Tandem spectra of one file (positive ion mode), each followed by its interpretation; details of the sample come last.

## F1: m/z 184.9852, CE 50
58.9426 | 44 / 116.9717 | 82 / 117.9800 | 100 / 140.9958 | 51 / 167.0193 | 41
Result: Likely inorganic or metal-containing ion. Eluted at 9.7 min.

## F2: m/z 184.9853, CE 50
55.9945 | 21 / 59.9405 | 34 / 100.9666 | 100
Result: Likely inorganic or metal-containing ion. This scan alone may not settle the call. Eluted at 9.8 min.

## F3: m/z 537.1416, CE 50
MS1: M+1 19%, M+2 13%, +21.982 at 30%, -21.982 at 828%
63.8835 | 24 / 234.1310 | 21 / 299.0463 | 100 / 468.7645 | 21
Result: Best ion formula, uncertain: C16H35KN4NaO8S2+. Another ion of the same compound would help confirm this. Eluted at 9.8 min.

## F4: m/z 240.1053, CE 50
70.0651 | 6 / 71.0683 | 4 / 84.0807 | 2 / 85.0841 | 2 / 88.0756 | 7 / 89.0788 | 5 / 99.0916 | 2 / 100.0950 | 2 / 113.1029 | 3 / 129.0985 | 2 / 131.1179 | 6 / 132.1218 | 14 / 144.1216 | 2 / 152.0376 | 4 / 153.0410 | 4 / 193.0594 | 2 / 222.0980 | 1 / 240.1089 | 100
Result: By mass alone: 88.0756 C4H10NO+, 84.0807 C5H10N+, 70.0651 C4H8N+. The spectrum may be mixed. Eluted at 9.8 min.

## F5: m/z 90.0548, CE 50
44.0494 | 100 C2H6N+ (CH2O2 lost) / 48.9345 | 6 / 61.0761 | 6 / 68.8879 | 5 / 72.0807 | 34
Result: C3H8NO2+; most likely C3H7NO2 as [M+H]+. No structure assigned. This scan alone may not settle the call. Eluted at 9.8 min.
Chance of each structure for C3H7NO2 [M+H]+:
- 0.31 Sarcosine, CNCC(=O)O
- 0.03 beta-Alanine, NCCC(=O)O
- 0.66 other

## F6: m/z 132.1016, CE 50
41.0387 | 3 / 44.0494 | 12 C2H6N+ (C4H8O2 lost) / 69.0700 | 7 C5H9+ (CH5NO2 lost) / 86.0601 | 5 C4H8NO+ (C2H6O lost) / 86.0963 | 100 C5H12N+ (CH2O2 lost)
Result: Likely Leucine, CC(C)CC(N)C(=O)O or a close isomer (C6H13NO2, [M+H]+). Eluted at 9.8 min.
Chance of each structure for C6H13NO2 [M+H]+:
- 0.83 Leucine, CC(C)CC(N)C(=O)O
- 0.17 other

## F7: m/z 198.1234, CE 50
60.0807 | 26 C3H10N+ protonated trimethylamine / 68.0495 | 5 C4H6N+ / 95.0603 | 100 C5H7N2+ / 115.1042 | 3 / 154.1337 | 18 C8H16N3+ (CO2 lost) / 198.1246 | 6 precursor
Result: [M+H]+ of C9H15N3O2, probably Hercynine, C[N+](C)(C)C(Cc1cnc[nH]1)C(=O)[O-]. Eluted at 9.8 min.
Chance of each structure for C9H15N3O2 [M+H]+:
- 0.71 Hercynine, C[N+](C)(C)C(Cc1cnc[nH]1)C(=O)[O-]
- 0.29 other

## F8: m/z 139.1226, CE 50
70.0652 | 9 C4H8N+ (C4H7N lost) / 92.1103 | 15 / 98.0965 | 7 C6H12N+ (C2H3N lost) / 111.0920 | 10 C6H11N2+ (C2H4 lost) / 139.1228 | 100 precursor
Result: Composition C8H15N2+; not identified further. Eluted at 9.8 min.

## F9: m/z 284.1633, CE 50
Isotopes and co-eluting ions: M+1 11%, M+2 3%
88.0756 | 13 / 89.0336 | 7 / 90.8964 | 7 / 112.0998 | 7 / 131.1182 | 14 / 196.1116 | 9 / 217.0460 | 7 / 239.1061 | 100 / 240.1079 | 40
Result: Losses from the precursor: C2H7N to 239.1061. By mass alone: 131.1182 C6H15N2O+, 88.0756 C4H10NO+. Eluted at 9.8 min.

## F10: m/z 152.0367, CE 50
42.0338 | 30 C2H4N+ / 56.0493 | 14 C3H6N+ (CH4O3S lost) / 70.0651 | 100 C4H8N+ (H2O3S lost) / 108.0115 | 10 C2H6NO2S+ (C2H4O lost) / 152.0376 | 89 precursor
Result: C4H10NO3S+; most likely C4H9NO3S as [M+H]+. No structure assigned. Eluted at 9.7 min.

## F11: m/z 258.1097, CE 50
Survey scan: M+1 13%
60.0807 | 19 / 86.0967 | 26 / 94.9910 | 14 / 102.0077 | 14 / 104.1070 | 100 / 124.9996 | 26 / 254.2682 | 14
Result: Ranked ion formulas (unconfirmed): C8H21NO6P+, score 0.64; C13H17NNaO3+, score 0.10. Assuming C8H21NO6P+: peaks explained: 124.9996 C2H6O4P+, 104.1070 C5H14NO+, 86.0967 C5H12N+, 60.0807 C3H10N+. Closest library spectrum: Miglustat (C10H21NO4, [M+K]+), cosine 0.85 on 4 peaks; too weak to name it. Eluted at 9.8 min.

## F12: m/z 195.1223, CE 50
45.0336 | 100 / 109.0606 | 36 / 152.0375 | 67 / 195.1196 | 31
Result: Best ion formula, uncertain: C8H19O5+. Eluted at 9.8 min.

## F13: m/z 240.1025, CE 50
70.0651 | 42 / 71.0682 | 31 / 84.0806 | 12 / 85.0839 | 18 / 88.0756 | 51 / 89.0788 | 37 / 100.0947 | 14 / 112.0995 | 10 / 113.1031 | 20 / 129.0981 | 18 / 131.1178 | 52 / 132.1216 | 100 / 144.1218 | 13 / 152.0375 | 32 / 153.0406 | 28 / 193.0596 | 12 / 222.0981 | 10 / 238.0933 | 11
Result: By mass alone: 131.1178 C6H15N2O+, 88.0756 C4H10NO+, 84.0806 C5H10N+, 70.0651 C4H8N+. The spectrum may be mixed. Eluted at 9.8 min.

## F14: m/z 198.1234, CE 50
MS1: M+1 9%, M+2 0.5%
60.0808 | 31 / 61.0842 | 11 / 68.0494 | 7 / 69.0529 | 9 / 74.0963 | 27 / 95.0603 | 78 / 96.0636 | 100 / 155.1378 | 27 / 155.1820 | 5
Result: Best ion formula, uncertain: C9H16N3O2+. Much of the strong signal is not assigned to this ion. Eluted at 9.8 min.

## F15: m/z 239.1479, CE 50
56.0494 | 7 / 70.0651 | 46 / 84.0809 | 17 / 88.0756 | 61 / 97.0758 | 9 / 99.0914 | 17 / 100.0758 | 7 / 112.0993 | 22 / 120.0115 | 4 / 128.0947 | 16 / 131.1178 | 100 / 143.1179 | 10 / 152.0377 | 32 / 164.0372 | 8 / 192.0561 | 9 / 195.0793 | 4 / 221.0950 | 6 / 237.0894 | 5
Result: By mass alone: 143.1179 C7H15N2O+, 131.1178 C6H15N2O+, 100.0758 C5H10NO+, 99.0914 C5H11N2+, 97.0758 C5H9N2+, 88.0756 C4H10NO+, 84.0809 C5H10N+, 70.0651 C4H8N+, 56.0494 C3H6N+. The spectrum may be mixed. Eluted at 9.8 min.

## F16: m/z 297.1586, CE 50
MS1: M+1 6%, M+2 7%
59.0603 | 100 C2H7N2+ / 117.9204 | 3 / 239.1064 | 14 C16H15O2+ (C2H6N2 lost)
Result: Best ion formula, uncertain: C18H21N2O2+. This scan alone may not settle the call. Eluted at 9.8 min.

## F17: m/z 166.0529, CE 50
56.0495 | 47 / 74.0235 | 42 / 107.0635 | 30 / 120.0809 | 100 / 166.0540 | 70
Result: Composition C5H12NO3S+; not identified further. This scan alone may not settle the call. Eluted at 9.8 min.

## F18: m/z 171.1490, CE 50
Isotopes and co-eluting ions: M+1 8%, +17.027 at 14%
46.0652 | 100 C2H8N+ / 54.9922 | 22 / 56.0569 | 22 / 72.0446 | 82 C3H6NO+ (C6H13N lost) / 89.0707 | 54 C3H9N2O+ (C6H10 lost) / 122.9047 | 21 / 171.1495 | 60 precursor
Result: [M+H]+ of C9H18N2O, probably 3-Cyclohexyl-1,1-dimethylurea, CN(C)C(=O)NC1CCCCC1. Eluted at 9.8 min.
Chance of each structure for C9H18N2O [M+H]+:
- 0.88 3-Cyclohexyl-1,1-dimethylurea, CN(C)C(=O)NC1CCCCC1
- 0.12 other

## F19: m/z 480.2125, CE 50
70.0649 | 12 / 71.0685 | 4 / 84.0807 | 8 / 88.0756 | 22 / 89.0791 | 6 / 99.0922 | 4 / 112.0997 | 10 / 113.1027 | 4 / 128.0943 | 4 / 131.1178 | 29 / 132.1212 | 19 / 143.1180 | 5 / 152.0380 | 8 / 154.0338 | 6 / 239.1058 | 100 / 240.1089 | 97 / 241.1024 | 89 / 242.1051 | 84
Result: By mass alone: 131.1178 C6H15N2O+, 88.0756 C4H10NO+, 84.0807 C5H10N+, 70.0649 C4H8N+. Eluted at 9.7 min.

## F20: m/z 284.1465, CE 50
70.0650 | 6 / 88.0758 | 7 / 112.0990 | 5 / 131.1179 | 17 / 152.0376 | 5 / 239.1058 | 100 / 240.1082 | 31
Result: By mass alone: 131.1179 C6H15N2O+, 88.0758 C4H10NO+, 70.0650 C4H8N+. The spectrum may be mixed. Eluted at 9.8 min.

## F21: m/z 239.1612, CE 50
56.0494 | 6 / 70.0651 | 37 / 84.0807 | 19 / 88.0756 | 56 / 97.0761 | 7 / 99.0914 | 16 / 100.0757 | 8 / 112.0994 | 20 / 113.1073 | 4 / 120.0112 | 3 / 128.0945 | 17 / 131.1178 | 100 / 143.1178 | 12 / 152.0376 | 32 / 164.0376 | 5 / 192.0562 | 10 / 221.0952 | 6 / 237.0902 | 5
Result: By mass alone: 131.1178 C6H15N2O+, 88.0756 C4H10NO+. Ranked ion formulas (unconfirmed): C10H19N6O+, score 0.24. Eluted at 9.8 min.

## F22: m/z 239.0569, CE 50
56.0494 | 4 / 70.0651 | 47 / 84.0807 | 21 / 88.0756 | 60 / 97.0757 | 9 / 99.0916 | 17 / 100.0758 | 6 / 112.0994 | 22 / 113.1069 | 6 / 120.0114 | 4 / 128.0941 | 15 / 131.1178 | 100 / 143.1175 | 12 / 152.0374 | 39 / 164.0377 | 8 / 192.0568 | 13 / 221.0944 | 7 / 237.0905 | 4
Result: By mass alone: 100.0758 C5H10NO+, 97.0757 C5H9N2+, 84.0807 C5H10N+, 70.0651 C4H8N+. The spectrum may be mixed. Eluted at 9.8 min.

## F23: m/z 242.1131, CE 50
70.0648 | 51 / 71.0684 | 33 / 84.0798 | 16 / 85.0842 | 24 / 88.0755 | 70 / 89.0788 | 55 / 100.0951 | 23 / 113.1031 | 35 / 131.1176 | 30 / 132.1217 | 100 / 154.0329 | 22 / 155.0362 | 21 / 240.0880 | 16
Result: By mass alone: 131.1176 C6H15N2O+, 88.0755 C4H10NO+, 70.0648 C4H8N+. The spectrum may be mixed. Eluted at 9.8 min.

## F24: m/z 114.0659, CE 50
43.9830 | 4 / 44.0494 | 100 C2H6N+ (C2H2N2O lost) / 72.0808 | 11 / 86.0712 | 11 C3H8N3+ (CO lost) / 114.0659 | 99 precursor
Result: [M+H]+ of C4H7N3O, probably Creatinine, CN1CC(=O)NC1=N. Eluted at 9.8 min.
Chance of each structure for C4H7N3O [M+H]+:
- 0.86 Creatinine, CN1CC(=O)NC1=N
- 0.14 other

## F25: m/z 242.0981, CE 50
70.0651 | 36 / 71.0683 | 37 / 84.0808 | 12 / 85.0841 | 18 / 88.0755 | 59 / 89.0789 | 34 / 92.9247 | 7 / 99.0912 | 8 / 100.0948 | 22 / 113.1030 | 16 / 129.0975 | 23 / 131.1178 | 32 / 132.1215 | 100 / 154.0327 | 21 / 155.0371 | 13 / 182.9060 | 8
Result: By mass alone: 88.0755 C4H10NO+, 84.0808 C5H10N+, 70.0651 C4H8N+. The spectrum may be mixed. Eluted at 9.8 min.

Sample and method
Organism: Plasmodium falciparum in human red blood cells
MS platform: Thermo Orbitrap Exploris 240
Material: red blood cells
Time: 8 h
Health: infected
Strain: PfD7-GFP
Treatment: vehicle (DMSO)
Sample: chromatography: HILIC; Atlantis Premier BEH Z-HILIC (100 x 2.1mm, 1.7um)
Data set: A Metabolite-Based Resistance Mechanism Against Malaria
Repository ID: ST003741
